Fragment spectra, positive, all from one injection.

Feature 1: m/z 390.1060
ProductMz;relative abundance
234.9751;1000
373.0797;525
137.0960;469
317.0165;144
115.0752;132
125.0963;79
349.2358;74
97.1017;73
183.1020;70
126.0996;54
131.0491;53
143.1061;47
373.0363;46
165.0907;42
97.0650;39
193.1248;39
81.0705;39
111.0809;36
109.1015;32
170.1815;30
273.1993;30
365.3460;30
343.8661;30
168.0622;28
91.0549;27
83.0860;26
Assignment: Precursor loses NH3 to 373.0797. Ranked ion formulas (unconfirmed): C14H21N3O8P+, score 0.75; C15H21ClN3O7+, score 0.14. Under C14H21N3O8P+: assigned ions: 373.0797 C14H18N2O8P+, 234.9751 C5H4N2O7P+, 183.1020 C10H15O3+, 165.0907 C10H13O2+, 143.1061 C8H15O2+, 137.0960 C9H13O+, 131.0491 C9H7O+, 125.0963 C8H13O+, 115.0752 C6H11O2+, 97.1017 C7H13+. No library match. RT 608 s.

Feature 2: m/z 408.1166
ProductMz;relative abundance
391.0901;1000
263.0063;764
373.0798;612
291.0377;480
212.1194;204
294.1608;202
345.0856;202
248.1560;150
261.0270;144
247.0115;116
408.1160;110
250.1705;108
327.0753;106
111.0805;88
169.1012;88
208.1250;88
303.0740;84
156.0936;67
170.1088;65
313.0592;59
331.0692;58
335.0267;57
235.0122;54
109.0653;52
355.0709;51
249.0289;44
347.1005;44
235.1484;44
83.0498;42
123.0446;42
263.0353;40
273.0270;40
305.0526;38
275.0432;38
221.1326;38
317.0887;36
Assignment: Likely metal adduct ion. RT 608 s.

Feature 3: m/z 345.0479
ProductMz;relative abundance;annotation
317.0534;1000;C17H18BrO+ (CO lost)
345.0484;662;C18H18BrO2+ precursor
299.0430;444;C17H16Br+ (CH2O2 lost)
180.9645;308;C8H6Br+ (C10H12O2 lost)
220.1248;242;C17H16+•
208.9595;237;C9H6BrO+ (C9H12O lost)
223.1115;200;C16H15O+ (C2H3BrO lost)
83.0497;191;C5H7O+
161.0961;149;C11H13O+ (C7H5BrO lost)
238.1352;131;C17H18O+•
189.0911;124;C12H13O2+ (C6H5Br lost)
168.9645;122;C7H6Br+ (C11H12O2 lost)
266.1301;115;C18H18O2+•
289.0581;103;
205.1015;99;C16H13+ (C2H5BrO2 lost)
330.0246;84;
327.0395;69;C18H16BrO+ (H2O lost)
107.0859;62;C8H11+
233.0962;61;C17H13O+ (CH5BrO lost)
195.1172;53;C15H15+ (C3H3BrO2 lost)
133.0649;47;C9H9O+
210.1404;43;
81.0703;43;C6H9+
133.1012;42;C10H13+
136.0883;41;
135.0805;40;
275.0068;39;
248.1204;37;
251.1068;34;
194.9804;32;
182.9434;31;
182.9806;31;
109.1015;30;
119.0857;29;
105.0703;27;
116.0619;26;
Assignment: Tentative composition C18H18BrO2+. RT 605 s.

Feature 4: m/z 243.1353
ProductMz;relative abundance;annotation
243.1364;1000;C14H20NaO2+ precursor
133.0652;97;C9H9O+ (C5H11NaO lost)
207.1384;94;C13H19O2+ (CHNa lost)
225.1282;63;
119.0859;60;C9H11+ (C5H9NaO2 lost)
123.0802;47;C8H11O+ (C6H9NaO lost)
95.0861;46;C7H11+ (C7H9NaO2 lost)
123.0442;44;C7H7O2+ (C7H13Na lost)
109.0654;40;C7H9O+ (C7H11NaO lost)
109.1015;38;C8H13+ (C6H7NaO2 lost)
183.1163;37;C14H15+ (H5NaO2 lost)
187.1131;35;C13H15O+ (CH5NaO lost)
201.1282;34;C14H17O+ (H3NaO lost)
171.0785;33;C10H12NaO+ (C4H8O lost)
159.1171;32;C12H15+ (C2H5NaO2 lost)
83.0862;28;C6H11+ (C8H9NaO2 lost)
123.9909;28;
173.0948;28;C10H14NaO+ (C4H6O lost)
197.1328;27;
215.1444;26;
137.0594;26;C8H9O2+ (C6H11Na lost)
187.1315;26;
107.8695;25;
166.1751;25;
118.9088;24;
Assignment: Tentative composition C14H20NaO2+. RT 611 s.

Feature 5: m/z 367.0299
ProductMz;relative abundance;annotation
367.0303;1000;C18H17BrNaO2+ precursor
200.1727;52;
352.1821;39;
294.0026;30;
133.1008;28;C10H13+
107.0859;26;C8H11+
350.0607;25;
313.1752;24;
95.0860;24;C7H11+
123.1173;23;
113.0597;22;C6H9O2+
145.1016;21;C11H13+
111.0809;21;C7H11O+
199.1697;19;
121.1012;19;C9H13+
81.0702;19;C6H9+
313.1355;19;
83.0860;19;C6H11+
337.1588;18;
349.2155;17;
109.0650;16;C7H9O+
151.0759;16;C9H11O2+
229.1231;14;C15H17O2+ (C3BrNa lost)
133.0640;14;
343.3409;14;
109.1014;14;C8H13+
191.1068;13;C12H15O2+ (C6H2BrNa lost)
143.0839;13;
197.1325;13;C15H17+ (C3BrNaO2 lost)
320.1812;12;
Assignment: Tentative composition C18H17BrNaO2+. This ion alone may not settle the call. RT 605 s.

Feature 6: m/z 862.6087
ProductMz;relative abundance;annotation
131.0704;1000;C6H11O3+
103.0757;132;C5H11O2+
117.0912;110;C6H13O2+
175.1328;47;C9H19O3+
189.1125;35;
115.0758;24;
Assignment: Tentative composition C42H88NO16+. RT 613 s.
Chance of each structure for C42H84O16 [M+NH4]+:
  CC(O)COC(C)COC(C)COC(C)COC(C)COC(C)COC(C)COC(C)COC(C)COC(C)COC(C)COC(C)COC(C)COC(C)C(=O)O (in silico) (8%)
  CC(O)COC(C)COC(C)COC(C)COC(C)COC(C)COC(C)COC(C)COC(C)COC(C)COC(C)COC(C)COC(C)COCCC(=O)O (5%)
  not listed (87%)

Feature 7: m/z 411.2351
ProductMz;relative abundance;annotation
411.2352;1000;C20H36NaO7+ precursor
297.1671;319;C14H26NaO5+ (C6H10O2 lost)
269.1357;230;C12H22NaO5+ (C8H14O2 lost)
251.1253;123;C12H20NaO4+ (C8H16O3 lost)
279.1566;89;C14H24NaO4+ (C6H12O3 lost)
155.0680;51;C6H12NaO3+
394.0923;49;
183.0993;39;C8H16NaO3+
376.0797;26;
266.0080;19;
265.0056;12;
80.9484;12;
137.0577;11;
165.0887;11;
294.0381;11;
295.1646;10;
249.1602;10;
216.9241;10;
81.0704;9;
200.1735;9;
95.0861;9;
199.1691;8;
264.0285;7;
348.0867;7;
213.1234;7;
90.9774;7;
330.0754;7;
145.1012;7;
Assignment: Tentative composition C20H36NaO7+. RT 607 s.

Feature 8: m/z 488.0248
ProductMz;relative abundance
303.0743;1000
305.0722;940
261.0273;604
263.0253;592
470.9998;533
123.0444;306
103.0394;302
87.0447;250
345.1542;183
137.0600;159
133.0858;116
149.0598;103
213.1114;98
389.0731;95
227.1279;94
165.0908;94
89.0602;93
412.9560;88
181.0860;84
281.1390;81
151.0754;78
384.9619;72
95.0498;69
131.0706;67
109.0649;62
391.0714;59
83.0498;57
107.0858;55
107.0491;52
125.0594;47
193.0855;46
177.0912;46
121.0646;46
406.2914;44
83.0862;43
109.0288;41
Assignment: Precursor loses NH3 to 470.9998. Low-mass fragments fit 137.0600 C8H9O2+, 133.0858 C6H13O3+, 131.0706 C6H11O3+, 123.0444 C7H7O2+, 109.0649 C7H9O+, 107.0858 C8H11+, 107.0491 C7H7O+, 103.0394 C4H7O3+, 95.0498 C6H7O+, 89.0602 C4H9O2+, 87.0447 C4H7O2+. Ranked ion formulas (unconfirmed): C19H20BrN3NaO4S+, score 0.28. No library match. RT 618 s.

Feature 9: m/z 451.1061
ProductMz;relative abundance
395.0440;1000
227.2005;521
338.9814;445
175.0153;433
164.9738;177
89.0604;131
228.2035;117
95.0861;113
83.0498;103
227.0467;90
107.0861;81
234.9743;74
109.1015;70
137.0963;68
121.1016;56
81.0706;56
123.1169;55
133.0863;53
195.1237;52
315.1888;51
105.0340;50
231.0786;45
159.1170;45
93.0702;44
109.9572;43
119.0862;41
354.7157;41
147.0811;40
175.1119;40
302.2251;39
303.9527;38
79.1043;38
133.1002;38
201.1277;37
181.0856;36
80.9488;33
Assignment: Precursor loses C4H8 to 395.0440. Low-mass fragments fit 137.0963 C9H13O+, 133.0863 C6H13O3+, 123.1169 C9H15+, 121.1016 C9H13+, 109.1015 C8H13+, 107.0861 C8H11+, 95.0861 C7H11+. No formula scored well. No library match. RT 626 s.

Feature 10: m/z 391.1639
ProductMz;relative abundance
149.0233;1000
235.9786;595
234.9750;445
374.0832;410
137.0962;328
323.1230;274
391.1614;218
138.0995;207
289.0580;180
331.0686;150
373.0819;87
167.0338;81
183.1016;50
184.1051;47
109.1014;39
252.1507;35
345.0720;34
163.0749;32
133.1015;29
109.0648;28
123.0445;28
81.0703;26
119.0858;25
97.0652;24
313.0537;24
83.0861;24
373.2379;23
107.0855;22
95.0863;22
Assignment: Low-mass fragments fit 149.0233 C8H5O3+, 137.0962 C9H13O+. No formula scored well. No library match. RT 606 s.

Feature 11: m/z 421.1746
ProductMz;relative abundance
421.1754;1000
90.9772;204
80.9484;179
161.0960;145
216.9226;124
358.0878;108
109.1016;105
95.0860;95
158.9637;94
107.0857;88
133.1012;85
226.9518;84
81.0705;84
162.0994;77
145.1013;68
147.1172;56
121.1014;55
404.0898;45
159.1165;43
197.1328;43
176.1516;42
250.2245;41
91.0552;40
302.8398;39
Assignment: Low-mass fragments fit 161.0960 C11H13O+, 147.1172 C11H15+, 145.1013 C11H13+, 133.1012 C10H13+, 121.1014 C9H13+, 109.1016 C8H13+, 107.0857 C8H11+, 95.0860 C7H11+, 81.0705 C6H9+. No formula scored well. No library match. RT 617 s.

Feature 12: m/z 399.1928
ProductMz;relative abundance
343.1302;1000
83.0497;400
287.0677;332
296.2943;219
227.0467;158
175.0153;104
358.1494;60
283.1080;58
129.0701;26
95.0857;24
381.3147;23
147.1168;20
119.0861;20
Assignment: Tentative composition C22H32KO4+. This ion alone may not settle the call. RT 616 s.

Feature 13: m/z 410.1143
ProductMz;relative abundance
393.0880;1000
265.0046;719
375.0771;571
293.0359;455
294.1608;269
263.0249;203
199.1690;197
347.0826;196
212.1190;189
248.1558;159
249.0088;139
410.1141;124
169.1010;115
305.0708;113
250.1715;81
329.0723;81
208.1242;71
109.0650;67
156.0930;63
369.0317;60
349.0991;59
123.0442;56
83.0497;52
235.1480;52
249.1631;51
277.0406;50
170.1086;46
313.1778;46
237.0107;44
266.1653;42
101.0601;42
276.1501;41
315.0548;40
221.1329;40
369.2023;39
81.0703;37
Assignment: Precursor loses NH3 to 393.0880, H2O + NH3 to 375.0771. Ranked ion formulas (unconfirmed): C19H21N3NaO4S+, score 0.63. If right, neutral C19H21N3O4S, [M+Na]+. Under C19H21N3NaO4S+: main product ions: 393.0880 C19H18N2NaO4S+, 349.0991 C18H18N2NaO2S+, 347.0826 C18H16N2NaO2S+, 294.1608 C18H20N3O+, 293.0359 C14H10N2NaO2S+, 277.0406 C14H10N2NaOS+, 276.1501 C18H18N3+, 266.1653 C17H20N3+, 263.0249 C13H8N2NaOS+, 237.0107 C11H6N2NaOS+, 235.1480 C18H19+, 169.1010 C13H13+, 123.0442 C7H7O2+, 109.0650 C7H9O+, 101.0601 C5H9O2+, 83.0497 C5H7O+. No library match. RT 608 s.

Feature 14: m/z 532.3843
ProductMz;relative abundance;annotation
89.0602;1000;
133.0860;730;
121.0649;532;C8H9O+
277.2167;433;C18H29O2+ from *CCOCCOc1ccc(C(C)(C)CC(C)(C)C)cc1
165.0908;361;C10H13O2+
515.3589;334;C28H51O8+ (NH3 lost)
233.1895;301;C16H25O+ from *CCOc1ccc(C(C)(C)CC(C)(C)C)cc1
403.2292;284;
209.1173;169;C12H17O3+
147.0802;159;C10H11O+
177.1121;150;
321.2424;136;
87.0446;123;C4H7O2+
135.0803;78;C9H11O+
93.0703;70;C7H9+
242.8028;62;
357.1463;60;
109.9693;43;
Assignment: [M+NH4]+ of C28H50O8, probably CC(C)(C)CC(C)(C)c1ccc(OCCOCCOCCOCCOCCOCCOCCO)cc1. Likely class: Benzene and substituted derivatives. RT 623 s.
Chance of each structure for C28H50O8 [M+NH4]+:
  CC(C)(C)CC(C)(C)c1ccc(OCCOCCOCCOCCOCCOCCOCCO)cc1 (77%)
  not listed (23%)

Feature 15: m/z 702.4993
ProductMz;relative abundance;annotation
87.0446;1000;C4H7O2+
117.0912;329;C6H13O2+
175.1327;134;C9H19O3+
115.0754;92;C6H11O2+
145.0856;56;C7H13O3+
233.1745;44;C12H25O4+
313.1675;43;
313.2008;38;
339.3640;26;
101.0967;25;
326.3940;23;
146.8095;22;
Assignment: Tentative composition C34H72NO13+. This scan alone may not settle the call. RT 609 s.

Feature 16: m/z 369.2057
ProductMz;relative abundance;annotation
191.1066;1000;C12H15O2+ (C11H14O2 lost)
179.1066;466;C11H15O2+ (C12H14O2 lost)
369.2061;383;C23H29O4+ precursor
175.0753;106;C11H11O2+ (C12H18O2 lost)
328.0830;28;
121.1016;27;
324.3254;22;
119.0856;22;
308.2973;21;
Assignment: Likely formula C23H28O4 ([M+H]+, ion C23H29O4+). RT 613 s.

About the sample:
Source given for the study: environmental samples
Instrument: Q Exactive
Preparation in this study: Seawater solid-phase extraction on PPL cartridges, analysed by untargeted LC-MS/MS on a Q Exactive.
Material: coastal sea water DOM
Extract: PPL solid-phase extraction
Title: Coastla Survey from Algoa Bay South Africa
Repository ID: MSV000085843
